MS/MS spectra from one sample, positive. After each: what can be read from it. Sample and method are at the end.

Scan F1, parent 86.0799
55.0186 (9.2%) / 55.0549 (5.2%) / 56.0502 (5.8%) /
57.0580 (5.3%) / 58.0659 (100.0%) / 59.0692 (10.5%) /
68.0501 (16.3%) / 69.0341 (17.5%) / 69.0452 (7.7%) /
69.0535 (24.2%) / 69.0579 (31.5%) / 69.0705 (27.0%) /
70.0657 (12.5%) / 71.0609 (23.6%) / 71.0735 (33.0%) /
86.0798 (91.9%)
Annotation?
Composition C4H9N2+; not identified further. What was isolated is the M+1 isotope of that ion. Retention time: 612 s.

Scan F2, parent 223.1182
56.0503 (8.3%) / 58.0659 (6.2%) / 59.0500 (5.9%) C3H7O+ /
70.0658 (6.7%) / 73.0290 (100.0%) C3H5O2+ / 83.0609 (12.1%) /
89.0603 (26.6%) C4H9O2+ / 95.0609 (6.9%) / 95.0859 (6.5%) C7H11+ /
97.0763 (9.2%) / 110.0719 (12.0%) / 111.0919 (13.3%) /
112.0875 (25.8%) / 114.1028 (21.9%) / 119.0862 (5.6%) /
123.0917 (7.9%) / 124.0863 (18.9%) / 133.0864 (6.3%) C6H13O3+ loss of C3H6O3 /
135.1164 (6.4%) / 136.0873 (25.4%) / 138.1022 (9.4%) /
140.1188 (10.1%) / 149.0234 (10.0%) / 151.0972 (7.4%) C6H15O4+ loss of C3H4O2 /
177.1131 (25.8%) C8H17O4+ loss of CH2O2 / 195.1235 (7.7%) C8H19O5+ loss of CO / 206.1404 (7.9%) /
223.1181 (20.9%) C9H19O6+ precursor
What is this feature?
Likely 2-[2-[2-(2-hydroxyethoxy)ethoxy]ethoxy]ethyl formate, O=COCCOCCOCCOCCO (C9H18O6, [M+H]+). Retention time: 612 s.
Ranked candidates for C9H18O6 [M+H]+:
2-[2-[2-(2-hydroxyethoxy)ethoxy]ethoxy]ethyl formate, O=COCCOCCOCCOCCO, p=0.75
none of these, p=0.25

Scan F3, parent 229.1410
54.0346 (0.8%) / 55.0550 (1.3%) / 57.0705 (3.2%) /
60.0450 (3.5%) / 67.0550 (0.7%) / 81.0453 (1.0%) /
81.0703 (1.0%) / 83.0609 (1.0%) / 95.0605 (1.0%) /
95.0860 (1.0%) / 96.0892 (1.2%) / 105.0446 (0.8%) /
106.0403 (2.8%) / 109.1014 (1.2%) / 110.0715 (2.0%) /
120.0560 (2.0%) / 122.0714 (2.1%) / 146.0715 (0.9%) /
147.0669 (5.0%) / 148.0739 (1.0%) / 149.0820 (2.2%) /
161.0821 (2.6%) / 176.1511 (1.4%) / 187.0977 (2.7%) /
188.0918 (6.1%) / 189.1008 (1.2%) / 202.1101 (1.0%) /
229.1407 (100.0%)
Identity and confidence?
By mass alone: 122.0714 C6H8N3+, 120.0560 C6H6N3+, 110.0715 C5H8N3+, 106.0403 C5H4N3+, 105.0446 C6H5N2+, 95.0605 C5H7N2+, 83.0609 C4H7N2+, 81.0453 C4H5N2+, 57.0705 C4H9+. Often a marker: 110.0715 (histidine immonium); isomers are possible. Retention time: 614 s.

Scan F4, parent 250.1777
68.0503 (8.1%) C4H6N+ / 83.0608 (7.6%) C4H7N2+ / 95.0604 (5.2%) C5H7N2+ /
97.0766 (5.8%) C5H9N2+ / 112.0872 (9.6%) C5H10N3+ / 136.0869 (6.6%) C7H10N3+ /
163.0987 (7.2%) C8H11N4+ loss of C3H9N3 / 181.7997 (6.8%) / 204.1245 (9.9%) C10H14N5+ loss of CH6N2 /
250.1791 (100.0%) C11H20N7+ precursor
What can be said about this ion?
Tentative composition C11H20N7+. A better scan would help confirm this. Retention time: 614 s.
Ranked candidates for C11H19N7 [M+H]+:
CCCNCc1cn(Cc2ncnn2CC)nn1, p=0.07
N=C1N=CCN1CCNCCC[N+]1=CCN=C1[NH-], p=0.03
none of these, p=0.90

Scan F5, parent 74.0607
56.0502 (23.4%) C3H6N+ loss of H2O / 57.0343 (2.3%) C3H5O+ loss of NH3 / 57.0705 (1.2%) /
74.0606 (100.0%) C3H8NO+ precursor
Identity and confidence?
Tentative composition C3H8NO+. Retention time: 614 s.
Ranked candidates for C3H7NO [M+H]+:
2-aminoprop-2-en-1-ol, C=C(N)CO, p=0.15
N-Methylacetamide, CNC(C)=O, p=0.11
Propanamide, CCC(N)=O, p=0.09
3-aminoprop-2-en-1-ol, NC=CCO, p=0.08
Aminoacetone, CC(=O)CN, p=0.07
none of these, p=0.50

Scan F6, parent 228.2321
55.0550 (9.3%) C4H7+ / 57.0706 (13.8%) C4H9+ / 60.0451 (28.8%) C2H6NO+ /
67.0548 (13.7%) C5H7+ / 69.0705 (5.1%) C5H9+ / 71.0863 (5.4%) C5H11+ /
81.0704 (13.6%) C6H9+ / 83.0861 (8.6%) C6H11+ / 85.0651 (1.4%) C5H9O+ /
93.0703 (1.4%) C7H9+ / 95.0860 (28.4%) C7H11+ / 97.1015 (4.7%) C7H13+ /
109.1014 (14.6%) C8H13+ / 116.9520 (4.5%) / 117.9597 (3.9%) /
118.9676 (8.0%) / 119.0857 (3.1%) / 119.9754 (3.9%) /
133.1013 (3.4%) / 141.9834 (2.5%) / 142.9910 (2.9%) /
163.9650 (7.0%) / 175.1479 (13.0%) / 186.9807 (3.4%) /
187.0979 (2.8%) / 193.1591 (6.5%) / 211.1690 (1.5%) /
228.2321 (100.0%) C14H30NO+ precursor
What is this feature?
C14H30NO+; most likely C14H29NO as [M+H]+. No structure assigned. Retention time: 615 s.
Ranked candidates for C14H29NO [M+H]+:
Tetradecanamide, CCCCCCCCCCCCCC(N)=O, p=0.15
N-dodecylacetamide, CCCCCCCCCCCCNC(C)=O, p=0.07
none of these, p=0.78

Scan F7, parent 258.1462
57.0707 (15.5%) C4H9+ / 58.0658 (62.3%) C3H8N+ / 71.0861 (8.3%) C5H11+ /
81.0454 (8.6%) C4H5N2+ / 95.0610 (10.7%) C5H7N2+ / 108.0561 (8.4%) C5H6N3+ /
110.0717 (15.3%) C5H8N3+ / 121.0082 (8.9%) / 124.0870 (9.8%) C6H10N3+ /
149.0823 (10.2%) C7H9N4+ / 175.0985 (12.4%) C9H11N4+ loss of C3H5N3 / 216.1244 (10.7%) C11H14N5+ loss of CH2N2 /
217.1199 (12.2%) C10H13N6+ loss of C2H3N / 240.1107 (9.1%) / 258.1465 (100.0%) C12H16N7+ precursor
Identity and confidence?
Tentative composition C12H16N7+. A better scan would help confirm this. Retention time: 617 s.
Ranked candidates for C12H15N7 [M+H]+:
CC1=NC(=Nc2c(C)nn3c(C)nn(C)c23)C(C)=N1, p=0.31
none of these, p=0.69

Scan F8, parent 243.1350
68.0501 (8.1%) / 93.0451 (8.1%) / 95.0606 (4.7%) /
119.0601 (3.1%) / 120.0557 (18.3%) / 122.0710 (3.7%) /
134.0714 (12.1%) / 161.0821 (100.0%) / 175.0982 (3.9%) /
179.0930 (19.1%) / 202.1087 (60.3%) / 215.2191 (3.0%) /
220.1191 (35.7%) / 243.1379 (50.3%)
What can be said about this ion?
By mass alone: 134.0714 C7H8N3+, 120.0557 C6H6N3+, 93.0451 C5H5N2+, 68.0501 C4H6N+. Retention time: 620 s.

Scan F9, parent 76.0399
58.0295 (16.1%) C2H4NO+ loss of H2O / 58.0659 (3.3%) / 59.0373 (72.5%) /
76.0399 (100.0%) C2H6NO2+ precursor
What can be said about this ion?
Tentative composition C2H6NO2+. Retention time: 621 s.
Ranked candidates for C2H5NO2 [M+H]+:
N,N-dihydroxyethenamine, C=CN(O)O, p=0.11
Glycine, NCC(=O)O, p=0.08
Nitroethane, CC[N+](=O)[O-], p=0.06
2-hydroxyacetamide, NC(=O)CO, p=0.05
Acetohydroxamic acid, CC(=O)NO, p=0.04
none of these, p=0.66

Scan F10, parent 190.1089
67.0297 (38.4%) C3H3N2+ / 68.0501 (5.2%) C4H6N+ / 80.0501 (17.7%) C5H6N+ /
81.0453 (14.6%) C4H5N2+ / 83.0608 (7.0%) C4H7N2+ / 95.0609 (9.8%) C5H7N2+ loss of C4H5N3 /
105.0450 (4.2%) C6H5N2+ loss of C3H7N3 / 107.0607 (15.8%) C6H7N2+ loss of C3H5N3 / 108.0561 (25.0%) C5H6N3+ loss of C4H6N2 /
110.0715 (26.0%) C5H8N3+ loss of C4H4N2 / 111.0794 (9.3%) / 120.0555 (5.5%) C6H6N3+ loss of C3H6N2 /
121.0762 (5.1%) C7H9N2+ loss of C2H3N3 / 122.0715 (24.0%) C6H8N3+ loss of C3H4N2 / 124.0871 (9.4%) C6H10N3+ loss of C3H2N2 /
132.0557 (7.0%) C7H6N3+ loss of C2H6N2 / 134.0715 (4.8%) C7H8N3+ loss of C2H4N2 / 135.0670 (5.5%) C6H7N4+ loss of C3H5N /
136.0869 (7.7%) C7H10N3+ loss of C2H2N2 / 146.0712 (5.1%) C8H8N3+ loss of CH4N2 / 147.0663 (9.1%) C7H7N4+ loss of C2H5N /
148.0744 (6.1%) / 148.0869 (21.7%) C8H10N3+ loss of CH2N2 / 149.0820 (76.8%) C7H9N4+ loss of C2H3N /
150.0899 (25.3%) C7H10N4+• / 163.0976 (21.2%) C8H11N4+ loss of HCN / 173.0822 (22.2%) C9H9N4+ loss of NH3 /
190.1090 (100.0%) C9H12N5+ precursor
Annotation?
Composition C9H12N5+; not identified further. A better scan would help confirm this. Retention time: 623 s.

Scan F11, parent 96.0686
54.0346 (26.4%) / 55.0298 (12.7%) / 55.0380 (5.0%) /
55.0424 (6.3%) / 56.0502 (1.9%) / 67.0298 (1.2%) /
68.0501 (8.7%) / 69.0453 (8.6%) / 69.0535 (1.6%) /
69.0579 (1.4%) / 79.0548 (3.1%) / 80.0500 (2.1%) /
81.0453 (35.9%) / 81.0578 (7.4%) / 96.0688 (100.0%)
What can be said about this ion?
By mass alone: 81.0453 C4H5N2+, 80.0500 C5H6N+, 69.0453 C3H5N2+, 68.0501 C4H6N+, 56.0502 C3H6N+, 55.0298 C2H3N2+, 54.0346 C3H4N+. Retention time: 624 s.

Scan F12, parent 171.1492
55.0549 (18.3%) C4H7+ / 58.0658 (2.9%) / 59.0611 (4.1%) C2H7N2+ /
69.0705 (3.1%) / 70.0658 (4.1%) C4H8N+ / 72.0450 (90.2%) C3H6NO+ loss of C6H13N /
72.0814 (6.1%) C4H10N+ loss of C5H9NO / 83.0860 (25.5%) C6H11+ loss of C3H8N2O / 84.0449 (2.8%) /
85.0765 (4.4%) C4H9N2+ loss of C5H10O / 89.0714 (78.2%) C3H9N2O+ loss of C6H10 / 92.0500 (3.0%) /
94.0607 (4.1%) / 100.1124 (16.2%) C6H14N+ loss of C3H5NO / 111.0920 (8.3%) C6H11N2+ loss of C3H8O /
112.0869 (2.9%) / 113.1075 (17.3%) C6H13N2+ loss of C3H6O / 125.0902 (2.9%) /
154.1337 (13.2%) / 171.1490 (100.0%) C9H19N2O+ precursor
Identity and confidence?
C9H19N2O+; most likely C9H18N2O as [M+H]+. No structure assigned. Retention time: 625 s.
Ranked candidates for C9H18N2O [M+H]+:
3-Cyclohexyl-1,1-dimethylurea, CN(C)C(=O)NC1CCCCC1, p=0.27
none of these, p=0.73

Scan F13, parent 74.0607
56.0502 (24.8%) C3H6N+ loss of H2O / 57.0343 (2.2%) C3H5O+ loss of NH3 / 57.0707 (1.5%) /
74.0606 (100.0%) C3H8NO+ precursor
Best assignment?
Tentative composition C3H8NO+. Retention time: 625 s.
Ranked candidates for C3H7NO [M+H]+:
2-aminoprop-2-en-1-ol, C=C(N)CO, p=0.15
N-Methylacetamide, CNC(C)=O, p=0.11
Propanamide, CCC(N)=O, p=0.09
3-aminoprop-2-en-1-ol, NC=CCO, p=0.08
Aminoacetone, CC(=O)CN, p=0.07
none of these, p=0.50

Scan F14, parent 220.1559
56.0503 (26.7%) C3H6N+ / 59.0612 (17.5%) C2H7N2+ / 69.0454 (9.1%) C3H5N2+ /
70.0658 (15.2%) C4H8N+ / 81.0453 (15.1%) C4H5N2+ / 83.0606 (12.8%) C4H7N2+ /
95.0609 (38.6%) C5H7N2+ / 97.0764 (20.1%) C5H9N2+ / 98.0715 (16.1%) C4H8N3+ /
109.0763 (26.4%) C6H9N2+ / 110.0714 (20.8%) C5H8N3+ / 111.0916 (27.0%) C6H11N2+ /
112.0870 (15.3%) C5H10N3+ / 120.0557 (18.9%) C6H6N3+ / 121.0762 (13.9%) C7H9N2+ loss of C4H9N3 /
124.0869 (20.4%) C6H10N3+ loss of C5H8N2 / 136.0869 (33.9%) C7H10N3+ loss of C4H8N2 / 137.0820 (76.7%) C6H9N4+ loss of C5H9N /
137.1077 (14.1%) C8H13N2+ loss of C3H5N3 / 138.1026 (20.4%) C7H12N3+ loss of C4H6N2 / 151.0977 (8.5%) C7H11N4+ loss of C4H7N /
161.0816 (29.9%) / 162.1025 (22.6%) C9H12N3+ loss of C2H6N2 / 177.1133 (18.8%) /
178.1088 (42.5%) C8H12N5+ loss of C3H6 / 179.0926 (77.8%) / 203.1294 (28.3%) C11H15N4+ loss of NH3 /
220.1549 (100.0%) C11H18N5+ precursor
Best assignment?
Tentative composition C11H18N5+. Retention time: 629 s.

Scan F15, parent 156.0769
55.0550 (8.3%) C4H7+ / 56.0502 (15.1%) C3H6N+ / 58.0659 (17.5%) C3H8N+ loss of C3H2N2O2 /
59.0612 (7.8%) C2H7N2+ loss of C4H3NO2 / 68.0501 (6.1%) C4H6N+ loss of C2H4N2O2 / 69.0454 (81.1%) C3H5N2+ loss of C3H5NO2 /
70.0658 (18.4%) C4H8N+ loss of C2H2N2O2 / 72.0815 (15.8%) C4H10N+ loss of C2N2O2 / 84.0813 (8.8%) C5H10N+ loss of CN2O2 /
85.0401 (7.8%) C3H5N2O+ loss of C3H5NO / 85.0766 (8.7%) C4H9N2+ loss of C2HNO2 / 86.0967 (5.7%) /
96.0812 (8.5%) / 97.0765 (23.3%) C5H9N2+ loss of CHNO2 / 98.0479 (44.9%) /
98.0969 (40.3%) / 110.0716 (100.0%) C5H8N3+ loss of CH2O2 / 111.0921 (17.3%) /
112.0869 (10.8%) C5H10N3+ loss of CO2 / 113.1076 (17.4%) / 114.0665 (11.3%) C4H8N3O+ loss of C2H2O /
114.1034 (8.6%) / 115.1058 (6.4%) / 138.1024 (6.2%) /
139.0743 (27.0%) C6H9N3O+• / 139.1229 (20.0%) / 141.0530 (8.9%) /
156.0768 (76.7%) C6H10N3O2+ precursor
What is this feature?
C6H10N3O2+; most likely C6H9N3O2 as [M+H]+. No structure assigned. Retention time: 631 s.
Ranked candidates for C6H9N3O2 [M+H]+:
histidine, NC(Cc1c[nH]cn1)C(=O)O, p=0.43
none of these, p=0.57

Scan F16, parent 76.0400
58.0295 (16.7%) C2H4NO+ loss of H2O / 58.0659 (2.6%) / 59.0373 (67.5%) /
76.0399 (100.0%) C2H6NO2+ precursor
Annotation?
Tentative composition C2H6NO2+. Retention time: 634 s.
Ranked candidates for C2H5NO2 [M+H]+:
N,N-dihydroxyethenamine, C=CN(O)O, p=0.11
Glycine, NCC(=O)O, p=0.08
Nitroethane, CC[N+](=O)[O-], p=0.06
2-hydroxyacetamide, NC(=O)CO, p=0.05
Acetohydroxamic acid, CC(=O)NO, p=0.04
none of these, p=0.66

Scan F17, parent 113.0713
54.0346 (15.6%) C3H4N+ loss of C2H5NO / 60.0452 (5.3%) C2H6NO+ loss of C3H3N / 70.0657 (12.0%) C4H8N+ loss of HNCO /
83.0609 (100.0%) C4H7N2+ loss of CH2O / 95.0607 (4.1%) C5H7N2+ loss of H2O / 96.0812 (11.0%) /
113.0713 (9.9%) C5H9N2O+ precursor
What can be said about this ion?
C5H9N2O+; most likely C5H8N2O as [M+H]+. No structure assigned. Retention time: 635 s.

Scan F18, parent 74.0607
56.0502 (24.4%) C3H6N+ loss of H2O / 57.0342 (2.2%) C3H5O+ loss of NH3 / 57.0705 (1.3%) /
74.0606 (100.0%) C3H8NO+ precursor
What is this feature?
Tentative composition C3H8NO+. Retention time: 636 s.
Ranked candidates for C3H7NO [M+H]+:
2-aminoprop-2-en-1-ol, C=C(N)CO, p=0.15
N-Methylacetamide, CNC(C)=O, p=0.11
Propanamide, CCC(N)=O, p=0.09
3-aminoprop-2-en-1-ol, NC=CCO, p=0.08
Aminoacetone, CC(=O)CN, p=0.07
none of these, p=0.50

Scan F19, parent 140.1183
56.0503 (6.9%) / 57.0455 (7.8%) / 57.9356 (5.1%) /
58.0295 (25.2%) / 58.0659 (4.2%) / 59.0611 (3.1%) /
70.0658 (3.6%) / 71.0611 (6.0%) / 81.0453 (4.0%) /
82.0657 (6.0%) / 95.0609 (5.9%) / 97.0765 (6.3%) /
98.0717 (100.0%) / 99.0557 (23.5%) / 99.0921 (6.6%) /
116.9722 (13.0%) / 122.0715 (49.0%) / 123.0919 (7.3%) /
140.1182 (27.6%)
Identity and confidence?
Composition C7H14N3+; not identified further. Retention time: 636 s.

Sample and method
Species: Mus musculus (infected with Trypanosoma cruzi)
MS platform: Q Exactive
This injection: latitude and longitude as deposited: 35.19 N, 97.44 W; health: acute Chagas disease; treatment: vehicle; extract: methanol (100%); material: blood plasma; method: polar C18, positive mode, Q Exactive
Study: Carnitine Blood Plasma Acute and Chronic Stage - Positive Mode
